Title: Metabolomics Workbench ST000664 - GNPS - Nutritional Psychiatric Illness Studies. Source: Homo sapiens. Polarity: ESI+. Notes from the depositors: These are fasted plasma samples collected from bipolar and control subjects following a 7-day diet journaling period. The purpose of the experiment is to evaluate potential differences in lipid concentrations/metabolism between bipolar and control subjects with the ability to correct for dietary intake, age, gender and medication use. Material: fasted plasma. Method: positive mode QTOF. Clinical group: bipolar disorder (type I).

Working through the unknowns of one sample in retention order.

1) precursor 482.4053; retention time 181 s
89.0611:118
133.0871:121
177.1150:33
195.0311:27
195.1218:27 [C8H19O5+]
283.1775:646 [C12H27O7+]
341.3032:197
447.3801:94
464.3034:14
465.3731:263
465.3963:69
482.4037:1000 [precursor]
Annotation?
C25H56NO7+; most likely C25H52O7 as [M+NH4]+. No structure assigned. This scan alone may not settle the call.
Possible structures for C25H52O7 [M+NH4]+ (probability): CCCCCCCCCCCCCOCCOCCOCCOCCOCCOCCO, p=21% | CCCCCCCCCCCC(C)OCCOCCOCCOCCOCCOCCO (in silico), p=7% | not listed, p=72%

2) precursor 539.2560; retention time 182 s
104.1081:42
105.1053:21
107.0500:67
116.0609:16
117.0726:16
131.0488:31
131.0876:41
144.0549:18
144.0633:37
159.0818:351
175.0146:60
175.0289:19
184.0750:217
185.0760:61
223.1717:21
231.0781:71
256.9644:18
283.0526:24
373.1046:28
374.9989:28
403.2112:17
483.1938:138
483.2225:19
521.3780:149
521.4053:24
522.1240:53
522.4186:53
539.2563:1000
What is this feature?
Neutral losses: C4H8 to 483.1938. Fragments with one fitting formula: 107.0500 C7H7O+, 104.1081 C5H14NO+. Formula: undetermined. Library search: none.

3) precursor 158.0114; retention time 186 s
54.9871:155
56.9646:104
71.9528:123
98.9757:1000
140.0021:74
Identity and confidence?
Likely inorganic or metal-containing ion.

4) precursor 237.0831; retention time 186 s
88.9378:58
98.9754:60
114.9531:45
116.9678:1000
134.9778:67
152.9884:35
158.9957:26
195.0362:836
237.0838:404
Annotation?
Reads as calcium adduct ion (CaC8H21O3S+).

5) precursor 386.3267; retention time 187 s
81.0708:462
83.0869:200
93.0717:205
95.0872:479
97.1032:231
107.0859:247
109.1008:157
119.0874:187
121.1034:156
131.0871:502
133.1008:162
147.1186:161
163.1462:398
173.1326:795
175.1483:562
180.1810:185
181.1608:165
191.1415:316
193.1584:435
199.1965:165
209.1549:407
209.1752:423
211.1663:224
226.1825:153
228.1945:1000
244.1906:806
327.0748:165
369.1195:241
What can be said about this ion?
Fragments with one fitting formula: 173.1326 C13H17+, 133.1008 C10H13+, 109.1008 C8H13+, 107.0859 C8H11+, 81.0708 C6H9+. Formula: undetermined. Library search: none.

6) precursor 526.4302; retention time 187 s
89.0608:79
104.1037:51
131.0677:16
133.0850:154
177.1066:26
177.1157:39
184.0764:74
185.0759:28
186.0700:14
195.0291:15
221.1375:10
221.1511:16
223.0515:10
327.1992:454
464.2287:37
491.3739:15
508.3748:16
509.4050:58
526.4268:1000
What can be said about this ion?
Neutral losses: NH3 to 509.4050. Fragments with one fitting formula: 89.0608 C4H9O2+. Formula: undetermined. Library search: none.

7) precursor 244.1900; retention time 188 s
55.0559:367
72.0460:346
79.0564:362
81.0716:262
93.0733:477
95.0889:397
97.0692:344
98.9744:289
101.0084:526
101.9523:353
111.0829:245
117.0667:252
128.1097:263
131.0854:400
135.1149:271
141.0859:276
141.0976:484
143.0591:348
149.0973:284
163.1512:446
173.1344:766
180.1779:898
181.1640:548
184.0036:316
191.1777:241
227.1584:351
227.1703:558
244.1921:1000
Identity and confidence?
Ion formula C13H26NO3+; adduct and structure open. Much of the strong signal is not assigned to this ion.

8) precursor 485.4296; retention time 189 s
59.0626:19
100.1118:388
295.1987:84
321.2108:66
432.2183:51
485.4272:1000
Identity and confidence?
Fragments with one fitting formula: 100.1118 C6H14N+. Formula candidates: C28H57N2O4+ (score 0.18, explains 41%). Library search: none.

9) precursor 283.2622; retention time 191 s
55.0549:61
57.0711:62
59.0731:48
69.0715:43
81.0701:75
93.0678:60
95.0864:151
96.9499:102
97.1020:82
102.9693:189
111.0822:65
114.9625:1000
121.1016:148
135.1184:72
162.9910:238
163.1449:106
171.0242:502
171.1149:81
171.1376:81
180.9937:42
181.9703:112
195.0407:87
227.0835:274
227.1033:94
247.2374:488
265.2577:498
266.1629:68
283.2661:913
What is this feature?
Fragments with one fitting formula: 97.1020 C7H13+, 95.0864 C7H11+, 81.0701 C6H9+, 55.0549 C4H7+. Formula: undetermined. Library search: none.

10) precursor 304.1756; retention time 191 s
69.0362:67
113.0601:1000 [C6H9O2+]
287.1490:121 [C14H23O6+]
304.1765:153 [precursor]
Annotation?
Likely C=C(C)C(=O)OCCOCCOCCOC(=O)C(=C)C (C14H22O6, [M+NH4]+). Class: Carboxylic acids and derivatives.
Possible structures for C14H22O6 [M+NH4]+ (probability): C=C(C)C(=O)OCCOCCOCCOC(=O)C(=C)C, p=79% | not listed, p=21%

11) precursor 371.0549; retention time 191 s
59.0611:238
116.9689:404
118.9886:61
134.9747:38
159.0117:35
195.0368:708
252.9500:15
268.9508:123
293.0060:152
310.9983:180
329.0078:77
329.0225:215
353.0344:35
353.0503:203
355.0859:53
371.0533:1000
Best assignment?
Likely metal adduct ion.

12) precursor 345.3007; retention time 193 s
55.0564:22
57.0727:63
59.0623:23
67.0560:29
71.0877:57
81.0726:21
85.1036:49
95.0862:79 [C7H11+]
123.1173:46 [C9H15+]
235.2431:32
253.2528:230 [C17H33O+]
271.2619:55 [C17H35O2+]
283.2617:107 [C18H35O2+]
327.2892:1000 [C20H39O3+]
328.0725:48
328.0903:22
345.2986:193 [precursor]
Identity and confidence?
Likely the lipid MG 17:0 (C20H40O4, [M+H]+).

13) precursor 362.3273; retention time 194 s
57.0720:39
71.0876:39
83.0870:21
85.1029:29
95.0855:50 [C7H11+]
109.1015:21
123.1180:25
235.2436:25
253.2526:236 [C17H33O+]
271.2621:63 [C17H35O2+]
283.2631:62 [C18H35O2+]
327.2896:1000 [C20H39O3+]
345.3000:521 [C20H41O4+]
362.3252:70 [precursor]
What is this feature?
Likely the lipid MG 17:0 (C20H40O4, [M+NH4]+).

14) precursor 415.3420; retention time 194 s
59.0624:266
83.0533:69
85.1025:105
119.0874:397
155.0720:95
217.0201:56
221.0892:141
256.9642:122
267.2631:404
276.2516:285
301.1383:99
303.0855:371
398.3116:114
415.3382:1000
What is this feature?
Tentative composition C24H47O5+. This scan alone may not settle the call.

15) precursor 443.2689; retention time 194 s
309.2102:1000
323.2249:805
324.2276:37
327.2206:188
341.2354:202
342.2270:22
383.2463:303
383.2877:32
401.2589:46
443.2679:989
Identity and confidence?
Neutral losses: C2H4O2 to 383.2463. Formula candidates: C21H39N4O4S+ (score 0.11, explains 89%). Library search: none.

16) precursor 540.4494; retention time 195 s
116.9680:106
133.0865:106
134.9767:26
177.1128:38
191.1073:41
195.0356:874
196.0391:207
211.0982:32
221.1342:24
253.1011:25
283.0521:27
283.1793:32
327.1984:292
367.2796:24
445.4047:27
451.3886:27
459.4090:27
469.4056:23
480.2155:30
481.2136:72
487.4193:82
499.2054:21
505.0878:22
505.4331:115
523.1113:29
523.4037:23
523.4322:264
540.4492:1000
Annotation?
Tentative composition C28H62NO8+. This scan alone may not settle the call.

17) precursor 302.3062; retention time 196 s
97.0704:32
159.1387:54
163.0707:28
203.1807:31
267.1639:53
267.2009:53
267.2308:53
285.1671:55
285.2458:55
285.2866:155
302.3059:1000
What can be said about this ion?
Tentative composition C18H40NO2+.

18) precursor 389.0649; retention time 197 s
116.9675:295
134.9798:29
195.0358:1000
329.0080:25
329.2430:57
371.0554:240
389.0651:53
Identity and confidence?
Possibly a dimer of the ion at 195.0358. Neutral losses: H2O to 371.0554. Formula: undetermined. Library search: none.

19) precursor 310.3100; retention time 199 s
74.0615:17
101.0609:23
102.0906:31 [C5H12NO+]
195.0329:21
210.2216:22
228.2310:710 [C14H30NO+]
293.1775:169
293.2134:27
293.2538:27
310.3092:1000 [precursor]
Identity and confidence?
[M+H]+ of C20H39NO; a weak lead is N-cyclohexyltetradecanamide, CCCCCCCCCCCCCC(=O)NC1CCCCC1 or something close to it.
Possible structures for C20H39NO [M+H]+ (probability): N-cyclohexyltetradecanamide, CCCCCCCCCCCCCC(=O)NC1CCCCC1, p=64% | not listed, p=36%
